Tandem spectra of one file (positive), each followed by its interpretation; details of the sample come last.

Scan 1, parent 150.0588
150.0588; 100 precursor | 133.0325; 44 C5H9O2S+ (NH3 lost) | 104.0534; 28 C4H10NS+ (CH2O2 lost) | 128.0198; 22 | 146.0288; 18 | 102.9686; 6 |
131.0530; 6 | 103.0541; 6 | 87.0267; 5 C4H7S+ (CH5NO2 lost) | 85.0255; 4 | 129.1009; 3 | 106.0564; 3 |
84.9309; 3 | 107.0483; 3
What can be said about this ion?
Tentatively Methionine, CSCCC(N)C(=O)O (C5H11NO2S, [M+H]+). Class: Carboxylic acids and derivatives. This scan alone may not settle the call. Eluted at 0.6 min.
Structure candidates for C5H11NO2S [M+H]+, most likely first: Methionine, CSCCC(N)C(=O)O: 0.66; something else: 0.34

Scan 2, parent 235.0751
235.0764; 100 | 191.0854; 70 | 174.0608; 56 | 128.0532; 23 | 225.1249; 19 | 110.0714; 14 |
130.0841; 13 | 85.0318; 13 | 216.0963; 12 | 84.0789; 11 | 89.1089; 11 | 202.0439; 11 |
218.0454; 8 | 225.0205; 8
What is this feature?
Ion formula probably C8H15N2O4S+. This spectrum alone may not be enough to confirm it. Eluted at 0.6 min.

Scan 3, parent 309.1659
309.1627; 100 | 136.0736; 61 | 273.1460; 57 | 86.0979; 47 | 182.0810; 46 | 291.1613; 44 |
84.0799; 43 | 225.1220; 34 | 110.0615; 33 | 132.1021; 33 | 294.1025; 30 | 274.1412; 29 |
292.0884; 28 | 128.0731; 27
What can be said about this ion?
Losses from the precursor: 2 H2O to 273.1460. Small ions: 84.0799 C5H10N+. Commonly read as 84.0799 (lysine or pipecolate immonium), though other structures fit. Eluted at 0.6 min.

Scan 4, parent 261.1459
132.1025; 100 C6H14NO2+ | 261.1439; 60 precursor | 86.0968; 49 C5H12N+ | 147.0756; 23 C5H11N2O3+ | 85.0282; 20 C4H5O2+ | 118.0876; 17 |
215.1372; 13 | 145.0542; 13 | 217.0861; 12 | 84.0823; 11 | 259.0723; 11 | 242.1035; 10 |
113.0717; 10 C5H9N2O+ | 243.1344; 9 C11H19N2O4+ (H2O lost)
Annotation?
C11H21N2O5+; most likely C11H20N2O5 as [M+H]+. No structure assigned. Class: Carboxylic acids and derivatives. Eluted at 0.6 min.

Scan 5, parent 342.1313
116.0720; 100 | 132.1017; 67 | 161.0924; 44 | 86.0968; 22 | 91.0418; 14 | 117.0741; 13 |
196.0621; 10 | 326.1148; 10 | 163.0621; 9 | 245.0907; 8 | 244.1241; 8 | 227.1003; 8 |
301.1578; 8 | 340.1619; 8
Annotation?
Small ions: 86.0968 C5H12N+. Commonly read as 86.0968 (leucine or isoleucine immonium), though other structures fit. Eluted at 0.6 min.

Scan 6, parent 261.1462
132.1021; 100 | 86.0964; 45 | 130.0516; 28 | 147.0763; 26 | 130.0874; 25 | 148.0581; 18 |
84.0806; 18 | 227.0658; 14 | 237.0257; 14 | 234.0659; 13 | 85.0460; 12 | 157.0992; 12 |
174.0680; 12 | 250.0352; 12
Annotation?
Small ions: 147.0763 C5H11N2O3+, 130.0874 C6H12NO2+, 86.0964 C5H12N+, 84.0806 C5H10N+. Commonly read as 86.0964 (leucine or isoleucine immonium), 84.0806 (lysine or pipecolate immonium), though other structures fit. Eluted at 0.6 min.

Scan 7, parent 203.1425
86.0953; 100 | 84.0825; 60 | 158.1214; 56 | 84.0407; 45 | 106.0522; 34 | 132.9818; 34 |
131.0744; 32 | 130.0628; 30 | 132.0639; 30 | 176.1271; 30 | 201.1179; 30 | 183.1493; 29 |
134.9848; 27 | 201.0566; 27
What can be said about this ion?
Losses from the precursor: CH3NO to 158.1214. Eluted at 0.6 min.

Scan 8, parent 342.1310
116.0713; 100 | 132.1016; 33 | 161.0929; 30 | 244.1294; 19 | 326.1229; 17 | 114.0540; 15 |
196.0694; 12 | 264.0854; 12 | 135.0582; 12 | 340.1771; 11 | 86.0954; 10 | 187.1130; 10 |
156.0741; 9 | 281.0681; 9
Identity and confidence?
Losses from the precursor: C6H6 to 264.0854. Small ions: 116.0713 C5H10NO2+. Eluted at 0.6 min.

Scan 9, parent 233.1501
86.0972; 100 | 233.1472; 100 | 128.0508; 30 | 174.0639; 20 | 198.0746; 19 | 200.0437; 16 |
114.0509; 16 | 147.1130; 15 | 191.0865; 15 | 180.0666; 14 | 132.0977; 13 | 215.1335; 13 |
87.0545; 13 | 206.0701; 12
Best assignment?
Small ions: 87.0545 C3H7N2O+, 86.0972 C5H12N+. Commonly read as 86.0972 (leucine or isoleucine immonium), though other structures fit. Eluted at 0.6 min.

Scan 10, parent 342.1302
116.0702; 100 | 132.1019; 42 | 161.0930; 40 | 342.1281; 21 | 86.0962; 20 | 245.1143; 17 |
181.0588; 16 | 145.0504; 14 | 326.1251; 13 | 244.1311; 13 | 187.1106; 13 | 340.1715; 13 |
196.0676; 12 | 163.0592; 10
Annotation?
Formula candidates: C14H20N3O7+ (76% of fragment height). Small ions: 116.0702 C5H10NO2+, 86.0962 C5H12N+. Commonly read as 86.0962 (leucine or isoleucine immonium), though other structures fit. Eluted at 0.6 min.

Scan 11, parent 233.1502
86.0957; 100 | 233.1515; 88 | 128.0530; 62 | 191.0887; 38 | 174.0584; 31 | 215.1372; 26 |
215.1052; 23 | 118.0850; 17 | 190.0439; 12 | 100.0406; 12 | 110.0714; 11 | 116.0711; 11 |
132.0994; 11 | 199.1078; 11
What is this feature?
Ion formula probably C10H21N2O4+. Eluted at 0.6 min.

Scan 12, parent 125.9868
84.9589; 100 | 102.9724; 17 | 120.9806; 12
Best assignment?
Likely calcium adduct ion: CaC3H4NO2+. Eluted at 0.6 min.

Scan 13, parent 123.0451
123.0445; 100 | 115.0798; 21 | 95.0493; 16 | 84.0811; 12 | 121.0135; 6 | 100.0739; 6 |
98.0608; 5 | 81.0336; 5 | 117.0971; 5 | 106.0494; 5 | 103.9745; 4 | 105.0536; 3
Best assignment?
Losses from the precursor: CO to 95.0493, C2H2O to 81.0336. Eluted at 0.6 min.

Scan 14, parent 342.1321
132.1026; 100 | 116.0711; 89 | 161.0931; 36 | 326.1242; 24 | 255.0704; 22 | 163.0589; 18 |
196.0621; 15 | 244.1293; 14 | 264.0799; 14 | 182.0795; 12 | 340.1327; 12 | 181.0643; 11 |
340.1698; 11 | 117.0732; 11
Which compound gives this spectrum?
Small ions: 132.1026 C6H14NO2+, 116.0711 C5H10NO2+. Eluted at 0.6 min.

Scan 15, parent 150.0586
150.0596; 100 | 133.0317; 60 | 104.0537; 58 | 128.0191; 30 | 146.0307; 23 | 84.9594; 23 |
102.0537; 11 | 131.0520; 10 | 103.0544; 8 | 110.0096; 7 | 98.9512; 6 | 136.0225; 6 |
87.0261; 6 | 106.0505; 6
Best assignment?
Composition C5H12NO2S+; not identified further. This scan alone may not settle the call. Eluted at 0.6 min.

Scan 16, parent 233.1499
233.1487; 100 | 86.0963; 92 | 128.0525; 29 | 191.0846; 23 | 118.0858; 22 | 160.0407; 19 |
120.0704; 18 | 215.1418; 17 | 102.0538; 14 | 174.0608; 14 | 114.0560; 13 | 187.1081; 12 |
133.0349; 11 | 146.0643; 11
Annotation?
Ion formula probably C10H21N2O4+. Eluted at 0.6 min.

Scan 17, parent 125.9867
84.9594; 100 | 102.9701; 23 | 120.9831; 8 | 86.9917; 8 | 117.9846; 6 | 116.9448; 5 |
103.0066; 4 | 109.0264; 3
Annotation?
Likely calcium adduct ion: CaC3H4NO2+. Eluted at 0.6 min.

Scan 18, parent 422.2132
204.0856; 100 C8H14NO5+ | 217.1193; 92 C9H17N2O4+ | 219.1352; 72 C9H19N2O4+ | 144.0667; 63 C6H10NO3+ | 126.0553; 49 C6H8NO2+ | 186.0757; 45 C8H12NO4+ |
420.1974; 30 | 138.0535; 26 | 132.1011; 25 C6H14NO2+ | 168.0700; 23 | 422.2072; 20 | 205.0869; 18 |
335.0914; 15 | 263.0651; 14 C9H13NO8+•
Annotation?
C17H32N3O9+; most likely C17H31N3O9 as [M+H]+. No structure assigned. This scan alone may not settle the call. Eluted at 0.6 min.
Structure candidates for C17H31N3O9 [M+H]+, most likely first: CC(=O)NC1C(OC(C)C(N)C(=O)NC(C(=O)O)C(C)C)OC(CO)C(O)C1O (in silico): 0.14; something else: 0.86

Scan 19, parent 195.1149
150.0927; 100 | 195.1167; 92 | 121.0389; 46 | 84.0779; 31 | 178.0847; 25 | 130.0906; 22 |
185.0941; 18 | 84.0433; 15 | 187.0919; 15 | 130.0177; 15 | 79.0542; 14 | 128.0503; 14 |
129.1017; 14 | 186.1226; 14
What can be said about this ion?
Losses from the precursor: CH3NO to 150.0927. Small ions: 79.0542 C6H7+. Eluted at 0.6 min.

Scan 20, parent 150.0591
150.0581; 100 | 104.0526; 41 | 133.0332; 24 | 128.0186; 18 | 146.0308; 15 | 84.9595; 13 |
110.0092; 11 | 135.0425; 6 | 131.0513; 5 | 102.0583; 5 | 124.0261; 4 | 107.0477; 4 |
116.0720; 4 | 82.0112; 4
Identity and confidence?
Composition C5H12NO2S+; not identified further. This scan alone may not settle the call. Eluted at 0.6 min.

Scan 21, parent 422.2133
204.0865; 100 C8H14NO5+ | 217.1192; 83 C9H17N2O4+ | 144.0677; 68 C9H8N2+• | 126.0547; 49 C6H8NO2+ | 219.1322; 47 | 186.0771; 42 C8H12NO4+ |
138.0531; 27 | 116.0693; 25 | 422.2155; 22 precursor | 420.1935; 21 | 398.0858; 18 | 166.0872; 14 C9H12NO2+ |
168.0664; 14 C8H10NO3+ | 263.0617; 12
What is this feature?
Ion formula probably C17H32N3O9+. Eluted at 0.6 min.

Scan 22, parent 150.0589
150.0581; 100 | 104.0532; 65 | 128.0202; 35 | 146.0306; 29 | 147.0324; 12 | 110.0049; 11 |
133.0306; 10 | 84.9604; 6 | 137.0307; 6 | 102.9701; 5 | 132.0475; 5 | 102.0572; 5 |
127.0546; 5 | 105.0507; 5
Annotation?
Ion formula probably C5H12NO2S+. This scan alone may not settle the call. Eluted at 0.7 min.

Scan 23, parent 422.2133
204.0878; 100 C8H14NO5+ | 219.1320; 72 | 217.1214; 68 | 144.0664; 60 C6H10NO3+ | 126.0554; 50 C6H8NO2+ | 138.0531; 32 |
422.2125; 28 precursor | 186.0809; 23 | 166.0884; 20 | 168.0671; 18 | 205.0930; 16 | 220.1349; 14 |
263.0557; 12 | 187.0828; 11
Identity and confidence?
Ion formula probably C17H32N3O9+. Eluted at 0.7 min.

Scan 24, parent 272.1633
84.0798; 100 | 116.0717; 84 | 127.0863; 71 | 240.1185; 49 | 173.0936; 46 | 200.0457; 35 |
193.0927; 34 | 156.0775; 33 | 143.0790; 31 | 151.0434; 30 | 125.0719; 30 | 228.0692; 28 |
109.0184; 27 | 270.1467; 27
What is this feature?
Small ions: 125.0719 C6H9N2O+, 116.0717 C5H10NO2+, 84.0798 C5H10N+. Commonly read as 84.0798 (lysine or pipecolate immonium), though other structures fit. Eluted at 0.7 min.

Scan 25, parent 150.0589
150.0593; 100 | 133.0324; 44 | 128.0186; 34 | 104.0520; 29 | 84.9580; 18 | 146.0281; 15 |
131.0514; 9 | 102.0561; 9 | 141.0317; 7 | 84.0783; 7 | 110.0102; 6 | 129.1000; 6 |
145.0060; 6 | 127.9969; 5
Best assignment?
Likely Methionine, CSCCC(N)C(=O)O (C5H11NO2S, [M+H]+). Eluted at 0.7 min.

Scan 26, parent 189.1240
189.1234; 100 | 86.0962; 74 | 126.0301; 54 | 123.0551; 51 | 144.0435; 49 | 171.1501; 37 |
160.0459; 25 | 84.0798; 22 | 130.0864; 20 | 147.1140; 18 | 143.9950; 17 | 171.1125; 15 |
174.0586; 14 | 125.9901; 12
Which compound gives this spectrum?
C8H17N2O3+; most likely C8H16N2O3 as [M+H]+. No structure assigned. Eluted at 0.7 min.

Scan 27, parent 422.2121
204.0874; 100 C8H14NO5+ | 219.1342; 93 C9H19N2O4+ | 126.0552; 78 C6H8NO2+ | 144.0664; 53 C6H10NO3+ | 217.1172; 52 C9H17N2O4+ | 186.0759; 44 C8H12NO4+ |
422.2159; 31 precursor | 138.0561; 23 C7H8NO2+ | 85.0292; 12 C4H5O2+ | 420.2057; 11 | 116.0722; 10 | 220.1347; 10 |
420.1726; 10 | 398.0857; 9
Best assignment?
C17H32N3O9+; most likely C17H31N3O9 as [M+H]+. No structure assigned. This scan alone may not settle the call. Eluted at 0.7 min.
Structure candidates for C17H31N3O9 [M+H]+, most likely first: CC(=O)NC1C(OC(C)C(N)C(=O)NC(C(=O)O)C(C)C)OC(CO)C(O)C1O (in silico): 0.14; something else: 0.86

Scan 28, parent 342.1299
116.0702; 100 C5H10NO2+ | 132.1023; 28 C6H14NO2+ | 342.1326; 19 precursor | 117.0736; 15 | 244.1299; 14 C10H18N3O4+ (C4H2O3 lost) | 161.0927; 14 C6H13N2O3+ |
181.0595; 10 | 326.1680; 9 | 130.0500; 7 C5H8NO3+ | 185.0889; 7 | 227.0674; 6 C9H11N2O5+ | 245.1129; 6 C10H17N2O5+ (C4H3NO2 lost) |
136.0766; 6 C8H10NO+ | 199.0706; 6 C8H11N2O4+
Identity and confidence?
Ion formula probably C14H20N3O7+. This scan alone may not settle the call. Eluted at 0.7 min.

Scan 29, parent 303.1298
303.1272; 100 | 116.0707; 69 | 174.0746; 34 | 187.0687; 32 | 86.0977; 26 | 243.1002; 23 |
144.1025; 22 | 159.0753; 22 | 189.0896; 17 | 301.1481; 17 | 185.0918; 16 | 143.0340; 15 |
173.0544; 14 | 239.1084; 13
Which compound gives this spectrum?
Small ions: 144.1025 C7H14NO2+, 116.0707 C5H10NO2+. Eluted at 0.7 min.

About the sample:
Organism or sample type: Mus musculus
Acquired on: maXis
Preparation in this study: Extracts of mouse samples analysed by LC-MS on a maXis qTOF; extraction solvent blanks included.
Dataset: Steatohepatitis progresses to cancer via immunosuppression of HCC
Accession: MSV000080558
